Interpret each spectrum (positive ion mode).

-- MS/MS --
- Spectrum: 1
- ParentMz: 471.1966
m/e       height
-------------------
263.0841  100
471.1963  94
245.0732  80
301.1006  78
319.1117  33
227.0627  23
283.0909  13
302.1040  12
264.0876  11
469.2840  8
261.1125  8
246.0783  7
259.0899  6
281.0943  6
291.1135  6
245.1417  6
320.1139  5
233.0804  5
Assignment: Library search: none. Candidate ion formulas, none certain: C25H31N2O5S+, score 0.17. RT 288 s.

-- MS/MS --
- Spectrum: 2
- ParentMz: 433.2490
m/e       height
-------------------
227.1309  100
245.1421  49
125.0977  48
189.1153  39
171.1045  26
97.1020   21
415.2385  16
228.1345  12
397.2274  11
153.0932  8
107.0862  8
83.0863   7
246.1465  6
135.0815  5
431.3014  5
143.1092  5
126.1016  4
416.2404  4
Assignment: Ion formula probably C21H37O9+. A better scan would help confirm this. Much of the strong signal is not assigned to this ion. RT 289 s.

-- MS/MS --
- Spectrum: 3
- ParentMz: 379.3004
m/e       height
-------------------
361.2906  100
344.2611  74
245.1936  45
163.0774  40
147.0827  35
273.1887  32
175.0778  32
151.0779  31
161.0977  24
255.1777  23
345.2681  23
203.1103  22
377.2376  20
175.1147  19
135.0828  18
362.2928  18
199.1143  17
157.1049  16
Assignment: Ion formula probably C22H39N2O3+. RT 289 s.

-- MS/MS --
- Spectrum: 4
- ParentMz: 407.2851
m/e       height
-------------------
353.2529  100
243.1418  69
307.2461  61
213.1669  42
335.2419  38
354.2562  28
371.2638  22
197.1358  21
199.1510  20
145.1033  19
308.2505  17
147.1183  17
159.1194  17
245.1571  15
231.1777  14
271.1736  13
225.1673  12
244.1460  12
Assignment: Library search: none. Formula: undetermined. Losses from the precursor: 2 H2O to 371.2638, 3 H2O to 353.2529. RT 291 s.

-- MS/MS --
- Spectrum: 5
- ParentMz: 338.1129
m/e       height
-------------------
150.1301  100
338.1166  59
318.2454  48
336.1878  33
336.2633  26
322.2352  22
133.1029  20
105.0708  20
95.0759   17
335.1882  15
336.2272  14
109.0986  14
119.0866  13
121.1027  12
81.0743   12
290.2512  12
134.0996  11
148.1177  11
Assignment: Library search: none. Formula: undetermined. Fragments with one fitting formula: 121.1027 C9H13+. RT 294 s.

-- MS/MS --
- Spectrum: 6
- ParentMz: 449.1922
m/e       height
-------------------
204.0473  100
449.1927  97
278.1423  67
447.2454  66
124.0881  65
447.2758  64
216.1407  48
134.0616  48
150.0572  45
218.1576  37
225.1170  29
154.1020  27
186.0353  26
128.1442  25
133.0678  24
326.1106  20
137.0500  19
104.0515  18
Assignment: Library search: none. Formula: undetermined. Fragments with one fitting formula: 128.1442 C8H18N+. RT 296 s.

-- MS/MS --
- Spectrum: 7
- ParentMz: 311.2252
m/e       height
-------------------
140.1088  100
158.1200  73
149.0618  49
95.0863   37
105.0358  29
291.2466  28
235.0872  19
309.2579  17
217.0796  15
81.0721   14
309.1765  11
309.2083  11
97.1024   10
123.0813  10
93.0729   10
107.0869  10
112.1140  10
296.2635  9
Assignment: Ion formula C18H31O4+; adduct and structure open. A better scan would help confirm this. Much of the strong signal is not assigned to this ion. RT 296 s.

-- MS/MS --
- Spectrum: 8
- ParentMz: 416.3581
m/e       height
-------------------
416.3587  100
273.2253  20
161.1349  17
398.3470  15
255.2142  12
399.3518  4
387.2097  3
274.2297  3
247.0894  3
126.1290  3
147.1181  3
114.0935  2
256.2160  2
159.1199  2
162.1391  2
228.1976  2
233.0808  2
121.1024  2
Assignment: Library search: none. Formula: undetermined. Losses from the precursor: H2O to 398.3470. Fragments with one fitting formula: 126.1290 C8H16N+, 121.1024 C9H13+. RT 298 s.

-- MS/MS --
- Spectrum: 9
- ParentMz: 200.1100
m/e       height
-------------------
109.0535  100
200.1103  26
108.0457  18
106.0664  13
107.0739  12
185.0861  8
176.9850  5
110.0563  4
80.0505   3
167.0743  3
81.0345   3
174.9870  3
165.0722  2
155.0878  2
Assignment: [M+H]+ of C13H13NO; a weak lead is 3-(4-methylanilino)phenol, Cc1ccc(Nc2cccc(O)c2)cc1 or something close to it. Class: Benzene and substituted derivatives. RT 302 s.
Peak assignments: 108.0457 C6H6NO+; 106.0664 C7H8N+

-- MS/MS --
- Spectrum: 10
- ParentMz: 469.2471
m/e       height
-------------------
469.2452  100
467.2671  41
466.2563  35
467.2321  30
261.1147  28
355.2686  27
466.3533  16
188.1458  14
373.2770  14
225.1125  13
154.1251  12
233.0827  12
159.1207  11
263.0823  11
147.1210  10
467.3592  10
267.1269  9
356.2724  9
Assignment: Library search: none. Formula: undetermined. RT 303 s.

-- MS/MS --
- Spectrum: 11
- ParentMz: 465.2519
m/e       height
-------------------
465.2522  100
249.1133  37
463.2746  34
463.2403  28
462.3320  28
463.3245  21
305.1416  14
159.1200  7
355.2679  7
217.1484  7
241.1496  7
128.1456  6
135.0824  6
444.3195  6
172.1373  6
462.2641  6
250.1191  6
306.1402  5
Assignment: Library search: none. Formula: undetermined. RT 303 s.

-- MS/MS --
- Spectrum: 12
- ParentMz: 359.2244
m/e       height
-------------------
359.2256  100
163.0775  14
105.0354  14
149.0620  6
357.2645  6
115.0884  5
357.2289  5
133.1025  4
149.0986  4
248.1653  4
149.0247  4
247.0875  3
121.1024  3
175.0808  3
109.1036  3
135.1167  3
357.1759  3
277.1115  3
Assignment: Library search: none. Formula: undetermined. Fragments with one fitting formula: 121.1024 C9H13+, 115.0884 C5H11N2O+. RT 306 s.

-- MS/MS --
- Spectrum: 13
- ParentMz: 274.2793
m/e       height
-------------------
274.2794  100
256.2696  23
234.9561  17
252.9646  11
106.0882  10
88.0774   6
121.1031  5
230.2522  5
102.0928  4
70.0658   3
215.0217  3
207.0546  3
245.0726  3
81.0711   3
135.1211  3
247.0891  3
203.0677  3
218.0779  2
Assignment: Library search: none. Formula: undetermined. Losses from the precursor: H2O to 256.2696. Fragments with one fitting formula: 106.0882 C4H12NO2+, 70.0658 C4H8N+. RT 314 s.

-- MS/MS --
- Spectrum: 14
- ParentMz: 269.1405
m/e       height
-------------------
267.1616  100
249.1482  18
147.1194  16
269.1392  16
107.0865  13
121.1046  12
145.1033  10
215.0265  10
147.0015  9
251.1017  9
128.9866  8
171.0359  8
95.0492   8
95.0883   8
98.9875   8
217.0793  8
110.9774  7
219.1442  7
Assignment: Ion formula probably C14H21O5+. A better scan would help confirm this. Much of the strong signal is not assigned to this ion. RT 319 s.

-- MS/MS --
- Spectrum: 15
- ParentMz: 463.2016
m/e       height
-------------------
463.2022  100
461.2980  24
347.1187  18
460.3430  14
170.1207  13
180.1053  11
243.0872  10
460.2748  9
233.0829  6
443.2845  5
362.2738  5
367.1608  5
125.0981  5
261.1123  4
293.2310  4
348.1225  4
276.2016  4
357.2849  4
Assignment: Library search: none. Formula: undetermined. Fragments with one fitting formula: 125.0981 C8H13O+. RT 321 s.

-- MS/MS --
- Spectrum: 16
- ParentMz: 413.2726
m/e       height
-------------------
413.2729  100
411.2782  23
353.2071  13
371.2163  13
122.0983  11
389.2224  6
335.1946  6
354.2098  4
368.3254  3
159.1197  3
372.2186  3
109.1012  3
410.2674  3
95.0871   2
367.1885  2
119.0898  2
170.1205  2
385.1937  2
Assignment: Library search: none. Formula: undetermined. Fragments with one fitting formula: 122.0983 C8H12N+, 95.0871 C7H11+. RT 326 s.

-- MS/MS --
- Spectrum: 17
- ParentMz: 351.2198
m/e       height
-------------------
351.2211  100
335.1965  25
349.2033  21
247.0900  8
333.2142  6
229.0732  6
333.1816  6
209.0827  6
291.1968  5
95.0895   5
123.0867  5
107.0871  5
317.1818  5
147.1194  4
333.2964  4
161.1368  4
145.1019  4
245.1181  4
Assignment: Ion formula probably C20H31O5+. A better scan would help confirm this. RT 328 s.

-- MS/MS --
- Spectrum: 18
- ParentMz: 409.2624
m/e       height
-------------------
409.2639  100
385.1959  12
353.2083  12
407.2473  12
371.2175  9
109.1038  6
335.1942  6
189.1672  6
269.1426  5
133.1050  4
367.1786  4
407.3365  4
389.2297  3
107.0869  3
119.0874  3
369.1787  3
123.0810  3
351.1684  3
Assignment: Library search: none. Formula: undetermined. Fragments with one fitting formula: 107.0869 C8H11+. RT 329 s.

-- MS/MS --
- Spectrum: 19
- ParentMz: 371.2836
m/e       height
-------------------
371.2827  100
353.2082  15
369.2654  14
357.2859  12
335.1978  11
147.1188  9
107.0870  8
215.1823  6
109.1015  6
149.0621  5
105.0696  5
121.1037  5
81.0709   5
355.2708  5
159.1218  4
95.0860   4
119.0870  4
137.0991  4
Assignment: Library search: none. Formula: undetermined. Fragments with one fitting formula: 107.0870 C8H11+, 81.0709 C6H9+. RT 330 s.

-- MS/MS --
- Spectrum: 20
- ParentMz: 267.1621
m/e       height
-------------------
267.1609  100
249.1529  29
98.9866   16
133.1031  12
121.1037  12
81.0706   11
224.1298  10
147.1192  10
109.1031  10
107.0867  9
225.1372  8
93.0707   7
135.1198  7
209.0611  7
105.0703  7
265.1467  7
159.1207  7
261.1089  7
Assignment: Ion formula C15H23O4+; adduct and structure open. A better scan would help confirm this. RT 332 s.

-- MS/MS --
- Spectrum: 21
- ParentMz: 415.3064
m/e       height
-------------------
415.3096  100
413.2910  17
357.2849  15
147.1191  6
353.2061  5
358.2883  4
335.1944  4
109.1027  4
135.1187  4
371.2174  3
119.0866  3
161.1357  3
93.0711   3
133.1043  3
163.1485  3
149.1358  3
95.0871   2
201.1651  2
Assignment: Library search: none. Formula: undetermined. Fragments with one fitting formula: 135.1187 C10H15+, 109.1027 C8H13+, 95.0871 C7H11+, 93.0711 C7H9+. RT 334 s.

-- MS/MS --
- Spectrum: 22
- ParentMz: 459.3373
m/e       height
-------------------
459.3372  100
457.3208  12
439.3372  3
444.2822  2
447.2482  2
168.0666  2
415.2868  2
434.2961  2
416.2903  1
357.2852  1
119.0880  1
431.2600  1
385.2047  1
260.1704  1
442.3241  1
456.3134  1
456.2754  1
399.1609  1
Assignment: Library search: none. Formula: undetermined. RT 334 s.

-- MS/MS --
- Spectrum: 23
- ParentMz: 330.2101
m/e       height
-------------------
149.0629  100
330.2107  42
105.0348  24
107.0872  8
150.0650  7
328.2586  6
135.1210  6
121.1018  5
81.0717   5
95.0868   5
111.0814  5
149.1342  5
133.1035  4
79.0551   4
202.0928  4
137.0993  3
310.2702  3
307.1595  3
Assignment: Ion formula C20H28NO3+; adduct and structure open. A better scan would help confirm this. Much of the strong signal is not assigned to this ion. RT 336 s.

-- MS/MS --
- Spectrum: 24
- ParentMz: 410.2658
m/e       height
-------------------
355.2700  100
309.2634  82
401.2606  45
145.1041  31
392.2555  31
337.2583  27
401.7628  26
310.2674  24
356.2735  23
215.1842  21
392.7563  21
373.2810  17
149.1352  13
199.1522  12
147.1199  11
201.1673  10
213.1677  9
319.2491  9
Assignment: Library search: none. Formula: undetermined. Losses from the precursor: H2O to 392.2555. RT 337 s.

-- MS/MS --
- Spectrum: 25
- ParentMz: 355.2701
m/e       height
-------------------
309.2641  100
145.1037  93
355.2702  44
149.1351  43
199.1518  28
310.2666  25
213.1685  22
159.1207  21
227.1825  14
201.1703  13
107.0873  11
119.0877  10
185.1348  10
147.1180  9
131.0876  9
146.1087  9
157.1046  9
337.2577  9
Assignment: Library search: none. Formula: undetermined. Losses from the precursor: CH2O2 to 309.2641. Fragments with one fitting formula: 107.0873 C8H11+. RT 339 s.

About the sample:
Species: Homo sapiens
Mass spectrometer: impact
Sample metadata: material: Urine; method: C18 RP-UHPLC, positive mode, Bruker Maxis Impact
Study: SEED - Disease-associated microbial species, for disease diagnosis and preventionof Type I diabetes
